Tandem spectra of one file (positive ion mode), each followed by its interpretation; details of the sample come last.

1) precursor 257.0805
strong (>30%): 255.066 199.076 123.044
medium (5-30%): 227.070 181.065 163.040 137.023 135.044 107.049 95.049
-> [M+H]+ of C15H12O4, probably Dihydrodaidzein, O=C1c2ccc(O)cc2OCC1c1ccc(O)cc1. Likely class: Isoflavonoids. Confidence 0.77. Elutes at 269 s.
Peak formulas, by exact mass: 227.070 = C14H11O3+; 199.076 = C13H11O2+; 181.065 = C13H9O+; 163.040 = C9H7O3+ (*C1COc2cc(O)ccc2C1=O); 137.023 = C7H5O3+; 135.044 = C8H7O2+; 123.044 = C7H7O2+; 107.049 = C7H7O+; 95.049 = C6H7O+ (*c1ccc(O)cc1)
Ranked candidates for C15H12O4 [M+H]+: 77% Dihydrodaidzein, O=C1c2ccc(O)cc2OCC1c1ccc(O)cc1; 4% isoliquiritigenin, O=C(C=Cc1ccc(O)cc1)c1ccc(O)cc1O; 3% 5-hydroxy-3-(4-hydroxyphenyl)-2,3-dihydrochromen-4-one, O=C1c2c(O)cccc2OCC1c1ccc(O)cc1; 16% not listed

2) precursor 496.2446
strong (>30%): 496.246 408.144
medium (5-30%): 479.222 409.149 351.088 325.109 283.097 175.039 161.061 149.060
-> C27H34N3O6+; most likely C27H33N3O6 as [M+H]+. No structure assigned. Confidence 0.76. Elutes at 228 s.
Peak formulas, by exact mass: 496.246 = precursor; 408.144 = C23H22NO6+; 351.088 = C20H15O6+; 283.097 = C17H15O4+; 175.039 = C10H7O3+; 161.061 = C10H9O2+; 149.060 = C9H9O2+
Ranked candidates for C27H33N3O6 [M+H]+: 7% COc1ccc2cc1Oc1cc(cc(OC)c1O)C=CC(=O)NCCCCNCCCNC(=O)C=C2; 4% COc1cc2cc(OC)c1C=CC(=O)NCCCCNCCCNC(=O)C=Cc1ccc(O)c(c1)O2; 4% COc1cc2ccc1Oc1cc(cc(OC)c1O)C=CC(=O)NCCCCNCCCNC(=O)C=C2 (in silico); 85% not listed

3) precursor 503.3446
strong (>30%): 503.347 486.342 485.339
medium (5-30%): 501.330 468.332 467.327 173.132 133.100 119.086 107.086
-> By mass alone: 173.132 C13H17+, 119.086 C9H11+, 107.086 C8H11+. Elutes at 333 s.

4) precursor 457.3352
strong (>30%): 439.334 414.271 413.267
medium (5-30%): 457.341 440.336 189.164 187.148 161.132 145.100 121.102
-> By mass alone: 161.132 C12H17+, 121.102 C9H13+. Elutes at 371 s.

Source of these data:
Source: Mus musculus
Instrument: maXis
Preparation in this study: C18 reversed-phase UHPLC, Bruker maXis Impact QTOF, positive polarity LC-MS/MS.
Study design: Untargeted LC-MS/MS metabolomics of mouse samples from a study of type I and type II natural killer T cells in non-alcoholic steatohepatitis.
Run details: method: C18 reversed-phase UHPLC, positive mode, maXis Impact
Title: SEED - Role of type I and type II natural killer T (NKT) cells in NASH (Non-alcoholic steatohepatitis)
